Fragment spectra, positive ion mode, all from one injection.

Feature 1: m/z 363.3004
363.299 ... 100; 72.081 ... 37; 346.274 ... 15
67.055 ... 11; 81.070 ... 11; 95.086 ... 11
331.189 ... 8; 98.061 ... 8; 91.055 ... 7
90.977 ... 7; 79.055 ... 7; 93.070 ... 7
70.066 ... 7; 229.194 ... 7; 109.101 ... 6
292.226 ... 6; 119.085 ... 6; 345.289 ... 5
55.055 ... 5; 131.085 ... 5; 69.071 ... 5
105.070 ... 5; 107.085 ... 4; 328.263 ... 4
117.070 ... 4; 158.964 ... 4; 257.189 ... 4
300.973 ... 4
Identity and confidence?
Ion formula probably C22H39N2O2+. The spectrum may be mixed. Retention 6.1 min. Collision energy 40.
Assigned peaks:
363.299: C22H39N2O2+ (precursor)
346.274: C22H36NO2+ (NH3 lost)
131.085: C10H11+
119.085: C9H11+
117.070: C9H9+
109.101: C8H13+
107.085: C8H11+
105.070: C8H9+
98.061: C5H8NO+
95.086: C7H11+
93.070: C7H9+
91.055: C7H7+
81.070: C6H9+
79.055: C6H7+
72.081: C4H10N+
70.066: C4H8N+
69.071: C5H9+
67.055: C5H7+
55.055: C4H7+

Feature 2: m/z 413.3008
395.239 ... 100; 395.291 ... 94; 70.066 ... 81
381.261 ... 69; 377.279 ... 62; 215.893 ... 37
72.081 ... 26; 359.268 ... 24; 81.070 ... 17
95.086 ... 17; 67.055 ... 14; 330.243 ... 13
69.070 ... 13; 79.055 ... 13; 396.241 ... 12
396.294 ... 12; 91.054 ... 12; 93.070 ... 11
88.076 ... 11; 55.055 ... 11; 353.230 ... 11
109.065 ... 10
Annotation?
Ion C22H41N2O5+, likely [M+H]+ of C22H40N2O5; structure open. This scan alone may not settle the call. The spectrum may be mixed. Retention 6.1 min. Collision energy 40.
Assigned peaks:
395.291: C22H39N2O4+ (H2O lost)
377.279: C22H37N2O3+ (2 H2O lost)
330.243: C21H32NO2+ (CH9NO3 lost)
109.065: C7H9O+
95.086: C7H11+
93.070: C7H9+
91.054: C7H7+
88.076: C4H10NO+
81.070: C6H9+
79.055: C6H7+
72.081: C4H10N+
70.066: C4H8N+
69.070: C5H9+
67.055: C5H7+
55.055: C4H7+

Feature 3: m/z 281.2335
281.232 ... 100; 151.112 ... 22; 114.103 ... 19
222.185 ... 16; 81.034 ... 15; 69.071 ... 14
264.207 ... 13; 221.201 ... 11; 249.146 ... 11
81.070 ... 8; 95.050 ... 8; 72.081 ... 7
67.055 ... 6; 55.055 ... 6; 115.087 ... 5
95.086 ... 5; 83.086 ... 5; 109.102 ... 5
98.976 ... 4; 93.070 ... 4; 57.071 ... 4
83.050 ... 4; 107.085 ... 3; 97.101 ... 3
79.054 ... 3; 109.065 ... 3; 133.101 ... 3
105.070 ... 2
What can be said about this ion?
Mass differences fit NH3 to 264.207. Tentative formulas, best first: C15H29N4O+ (83% of fragment height). If right, neutral C15H28N4O, [M+H]+. Under C15H29N4O+: assigned ions: 264.207 C15H26N3O+, 222.185 C14H24NO+, 221.201 C14H25N2+, 151.112 C10H15O+, 133.101 C10H13+, 115.087 C5H11N2O+, 114.103 C5H12N3+, 109.102 C8H13+, 109.065 C7H9O+, 107.085 C8H11+, 105.070 C8H9+, 97.101 C7H13+, 95.086 C7H11+, 95.050 C6H7O+, 93.070 C7H9+, 83.086 C6H11+, 83.050 C5H7O+, 81.070 C6H9+, 81.034 C5H5O+, 79.054 C6H7+, 72.081 C4H10N+, 69.071 C5H9+, 67.055 C5H7+, 57.071 C4H9+, 55.055 C4H7+. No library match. The spectrum may be mixed. Retention 6.1 min. Collision energy 40.

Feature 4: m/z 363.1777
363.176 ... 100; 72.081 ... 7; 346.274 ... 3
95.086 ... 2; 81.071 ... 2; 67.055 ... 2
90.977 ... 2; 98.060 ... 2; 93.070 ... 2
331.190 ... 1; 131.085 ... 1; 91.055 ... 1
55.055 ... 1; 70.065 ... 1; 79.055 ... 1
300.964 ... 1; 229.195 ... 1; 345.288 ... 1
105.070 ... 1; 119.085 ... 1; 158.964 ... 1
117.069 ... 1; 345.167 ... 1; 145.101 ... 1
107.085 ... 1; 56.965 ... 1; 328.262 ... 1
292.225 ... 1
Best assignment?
By mass alone: 145.101 C11H13+, 119.085 C9H11+, 107.085 C8H11+, 105.070 C8H9+, 98.060 C5H8NO+, 95.086 C7H11+, 93.070 C7H9+, 91.055 C7H7+, 81.071 C6H9+, 79.055 C6H7+, 72.081 C4H10N+, 70.065 C4H8N+, 67.055 C5H7+, 55.055 C4H7+. Commonly read as 91.055 (benzyl or tropylium), 70.065 (proline immonium), though other structures fit. Formula: undetermined. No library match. Retention 6.1 min. Collision energy 40.

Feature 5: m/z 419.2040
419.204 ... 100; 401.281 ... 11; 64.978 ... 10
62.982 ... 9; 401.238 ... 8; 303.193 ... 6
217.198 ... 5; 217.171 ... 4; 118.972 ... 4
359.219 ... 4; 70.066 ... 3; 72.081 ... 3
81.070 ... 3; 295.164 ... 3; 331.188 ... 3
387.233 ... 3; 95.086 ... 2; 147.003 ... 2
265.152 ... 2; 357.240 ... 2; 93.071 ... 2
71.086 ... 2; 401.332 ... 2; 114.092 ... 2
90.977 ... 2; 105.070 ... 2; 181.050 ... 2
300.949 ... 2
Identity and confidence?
By mass alone: 114.092 C6H12NO+, 105.070 C8H9+, 95.086 C7H11+, 93.071 C7H9+, 81.070 C6H9+, 72.081 C4H10N+, 71.086 C5H11+, 70.066 C4H8N+. Commonly read as 70.066 (proline immonium), though other structures fit. Formula: undetermined. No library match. The spectrum may be mixed. Retention 6.1 min. Collision energy 40.

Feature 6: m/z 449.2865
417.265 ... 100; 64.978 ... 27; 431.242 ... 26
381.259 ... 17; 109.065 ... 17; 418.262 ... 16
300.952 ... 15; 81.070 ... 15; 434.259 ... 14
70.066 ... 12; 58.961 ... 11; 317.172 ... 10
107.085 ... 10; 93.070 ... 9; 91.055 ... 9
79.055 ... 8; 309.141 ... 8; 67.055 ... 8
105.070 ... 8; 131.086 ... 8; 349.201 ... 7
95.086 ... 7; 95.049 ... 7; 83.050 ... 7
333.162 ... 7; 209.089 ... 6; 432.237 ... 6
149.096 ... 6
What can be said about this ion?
By mass alone: 149.096 C10H13O+, 131.086 C10H11+, 109.065 C7H9O+, 107.085 C8H11+, 105.070 C8H9+, 95.086 C7H11+, 95.049 C6H7O+, 93.070 C7H9+, 91.055 C7H7+, 83.050 C5H7O+, 81.070 C6H9+, 79.055 C6H7+, 70.066 C4H8N+, 67.055 C5H7+. Formula: undetermined. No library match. The spectrum may be mixed. Retention 6.1 min. Collision energy 40.

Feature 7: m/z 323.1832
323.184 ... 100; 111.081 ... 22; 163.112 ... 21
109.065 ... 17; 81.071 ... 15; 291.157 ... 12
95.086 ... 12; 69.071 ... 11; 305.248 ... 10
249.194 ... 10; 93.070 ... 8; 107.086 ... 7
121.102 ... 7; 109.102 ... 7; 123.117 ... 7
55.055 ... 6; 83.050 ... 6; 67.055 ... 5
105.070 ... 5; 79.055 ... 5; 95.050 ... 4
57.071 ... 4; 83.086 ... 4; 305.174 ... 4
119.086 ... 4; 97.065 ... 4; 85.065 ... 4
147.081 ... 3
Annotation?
Ion formula probably C16H28NaO5+. Another ion of the same compound would help confirm this. The spectrum may be mixed. Retention 6.1 min. Collision energy 40.
Assigned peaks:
323.184: C16H28NaO5+ (precursor)
305.174: C16H26NaO4+ (H2O lost)
291.157: C15H24NaO4+ (CH4O lost)
163.112: C11H15O+
147.081: C10H11O+
123.117: C9H15+
121.102: C9H13+
119.086: C9H11+
111.081: C7H11O+
109.102: C8H13+
109.065: C7H9O+
107.086: C8H11+
105.070: C8H9+
97.065: C6H9O+
95.086: C7H11+
95.050: C6H7O+
93.070: C7H9+
85.065: C5H9O+
83.086: C6H11+
83.050: C5H7O+
81.071: C6H9+
79.055: C6H7+
69.071: C5H9+
67.055: C5H7+
57.071: C4H9+
55.055: C4H7+

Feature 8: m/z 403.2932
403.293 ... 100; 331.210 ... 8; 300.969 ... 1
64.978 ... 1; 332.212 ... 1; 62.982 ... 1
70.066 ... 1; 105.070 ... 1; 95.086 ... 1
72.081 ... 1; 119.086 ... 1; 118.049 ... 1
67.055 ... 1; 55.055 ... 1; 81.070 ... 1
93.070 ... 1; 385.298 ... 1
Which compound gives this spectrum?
Composition C22H40N2NaO3+; not identified further. Another ion of the same compound would help confirm this. Retention 6.1 min. Collision energy 40.

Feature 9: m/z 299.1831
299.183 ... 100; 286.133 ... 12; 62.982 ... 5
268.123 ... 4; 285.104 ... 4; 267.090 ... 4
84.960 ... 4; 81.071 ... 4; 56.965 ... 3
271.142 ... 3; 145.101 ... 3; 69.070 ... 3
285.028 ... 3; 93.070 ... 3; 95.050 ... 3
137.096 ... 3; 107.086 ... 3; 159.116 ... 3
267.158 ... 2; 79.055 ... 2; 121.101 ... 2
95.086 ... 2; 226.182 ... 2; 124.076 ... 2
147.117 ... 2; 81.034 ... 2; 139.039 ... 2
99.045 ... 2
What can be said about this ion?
Ion formula probably C14H28NaO5+. Another ion of the same compound would help confirm this. Retention 6.1 min. Collision energy 40.

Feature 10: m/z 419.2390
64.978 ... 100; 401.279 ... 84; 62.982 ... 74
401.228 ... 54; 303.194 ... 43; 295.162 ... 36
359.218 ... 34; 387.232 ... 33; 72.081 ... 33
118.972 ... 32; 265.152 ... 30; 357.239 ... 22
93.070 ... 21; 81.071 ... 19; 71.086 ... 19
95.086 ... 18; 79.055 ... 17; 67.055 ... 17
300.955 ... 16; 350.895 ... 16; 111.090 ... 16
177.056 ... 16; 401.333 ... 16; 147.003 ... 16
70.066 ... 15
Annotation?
Mass differences fit C2H4O2 to 359.218. By mass alone: 95.086 C7H11+, 93.070 C7H9+, 81.071 C6H9+, 79.055 C6H7+, 72.081 C4H10N+, 71.086 C5H11+, 70.066 C4H8N+, 67.055 C5H7+. Commonly read as 70.066 (proline immonium), though other structures fit. Formula: undetermined. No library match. The spectrum may be mixed. Retention 6.1 min. Collision energy 40.

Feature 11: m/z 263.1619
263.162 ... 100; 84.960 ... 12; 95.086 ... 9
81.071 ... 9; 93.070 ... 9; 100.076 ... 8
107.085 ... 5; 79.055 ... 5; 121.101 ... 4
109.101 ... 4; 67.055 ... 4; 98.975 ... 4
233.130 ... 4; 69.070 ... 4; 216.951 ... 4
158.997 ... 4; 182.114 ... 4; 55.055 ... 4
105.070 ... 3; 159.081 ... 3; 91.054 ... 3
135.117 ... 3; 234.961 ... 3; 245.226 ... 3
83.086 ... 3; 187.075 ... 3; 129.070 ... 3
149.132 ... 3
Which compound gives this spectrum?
Ion formula probably C14H24NaO3+. The spectrum may be mixed. Retention 6.1 min. Collision energy 40.
Assigned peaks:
263.162: C14H24NaO3+ (precursor)
149.132: C11H17+
135.117: C10H15+
129.070: C10H9+
121.101: C9H13+
109.101: C8H13+
107.085: C8H11+
105.070: C8H9+
95.086: C7H11+
93.070: C7H9+
91.054: C7H7+
83.086: C6H11+
81.071: C6H9+
79.055: C6H7+
69.070: C5H9+
67.055: C5H7+
55.055: C4H7+

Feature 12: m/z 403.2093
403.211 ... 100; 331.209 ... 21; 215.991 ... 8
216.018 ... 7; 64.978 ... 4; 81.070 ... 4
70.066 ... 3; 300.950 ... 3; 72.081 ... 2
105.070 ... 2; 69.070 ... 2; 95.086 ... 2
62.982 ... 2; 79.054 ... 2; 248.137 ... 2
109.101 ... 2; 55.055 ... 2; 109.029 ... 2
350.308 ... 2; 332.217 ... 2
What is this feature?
By mass alone: 109.101 C8H13+, 109.029 C6H5O2+, 105.070 C8H9+, 95.086 C7H11+, 81.070 C6H9+, 79.054 C6H7+, 72.081 C4H10N+, 70.066 C4H8N+, 69.070 C5H9+. Commonly read as 70.066 (proline immonium), though other structures fit. Formula: undetermined. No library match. The spectrum may be mixed. Retention 6.1 min. Collision energy 40.

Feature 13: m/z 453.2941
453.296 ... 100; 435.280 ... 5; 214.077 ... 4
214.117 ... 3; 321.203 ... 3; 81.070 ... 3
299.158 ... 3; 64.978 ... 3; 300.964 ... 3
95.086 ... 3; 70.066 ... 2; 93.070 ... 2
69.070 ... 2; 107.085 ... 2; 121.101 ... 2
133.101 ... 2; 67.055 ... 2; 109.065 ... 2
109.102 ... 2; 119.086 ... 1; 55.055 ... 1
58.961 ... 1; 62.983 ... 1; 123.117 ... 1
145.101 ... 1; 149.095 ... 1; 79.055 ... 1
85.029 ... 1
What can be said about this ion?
By mass alone: 145.101 C11H13+, 123.117 C9H15+, 119.086 C9H11+, 109.102 C8H13+, 109.065 C7H9O+, 107.085 C8H11+, 95.086 C7H11+, 93.070 C7H9+, 85.029 C4H5O2+, 81.070 C6H9+, 79.055 C6H7+, 70.066 C4H8N+, 69.070 C5H9+, 67.055 C5H7+, 55.055 C4H7+. Commonly read as 70.066 (proline immonium), though other structures fit. Formula: undetermined. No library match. Retention 6.1 min. Collision energy 40.

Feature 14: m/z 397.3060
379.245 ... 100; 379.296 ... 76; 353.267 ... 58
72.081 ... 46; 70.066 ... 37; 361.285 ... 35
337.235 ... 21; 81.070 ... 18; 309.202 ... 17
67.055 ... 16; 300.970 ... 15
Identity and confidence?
Ion formula probably C22H41N2O4+. The spectrum may be mixed. Retention 6.1 min. Collision energy 40.
Assigned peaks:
379.296: C22H39N2O3+ (H2O lost)
361.285: C22H37N2O2+ (2 H2O lost)
81.070: C6H9+
72.081: C4H10N+
70.066: C4H8N+
67.055: C5H7+

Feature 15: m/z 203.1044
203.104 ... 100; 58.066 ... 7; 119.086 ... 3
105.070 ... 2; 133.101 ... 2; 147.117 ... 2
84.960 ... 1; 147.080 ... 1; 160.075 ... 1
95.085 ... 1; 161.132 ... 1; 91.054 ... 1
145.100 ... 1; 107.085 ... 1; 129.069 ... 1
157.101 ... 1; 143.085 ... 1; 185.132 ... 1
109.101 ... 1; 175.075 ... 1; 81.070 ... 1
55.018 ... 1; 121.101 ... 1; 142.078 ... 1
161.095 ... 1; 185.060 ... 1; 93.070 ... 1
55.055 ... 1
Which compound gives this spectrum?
Composition C11H16NaO2+; not identified further. Another ion of the same compound would help confirm this. Retention 6.1 min. Collision energy 40.
Assigned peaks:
203.104: C11H16NaO2+ (precursor)
143.085: C11H11+ (H5NaO2 lost)
133.101: C10H13+ (CH3NaO2 lost)
129.069: C10H9+ (CH7NaO2 lost)
121.101: C9H13+ (C2H3NaO2 lost)
119.086: C9H11+ (C2H5NaO2 lost)
109.101: C8H13+ (C3H3NaO2 lost)
107.085: C8H11+ (C3H5NaO2 lost)
105.070: C8H9+ (C3H7NaO2 lost)
95.085: C7H11+
93.070: C7H9+
91.054: C7H7+
81.070: C6H9+
55.055: C4H7+
55.018: C3H3O+

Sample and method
Source: Triticum aestivum
MS platform: Thermo Q Exactive HF-X Orbitrap
Method: positive polarity, C18
Extract: 80% methanol
Material: grain
Strain: Zhoumai 22
This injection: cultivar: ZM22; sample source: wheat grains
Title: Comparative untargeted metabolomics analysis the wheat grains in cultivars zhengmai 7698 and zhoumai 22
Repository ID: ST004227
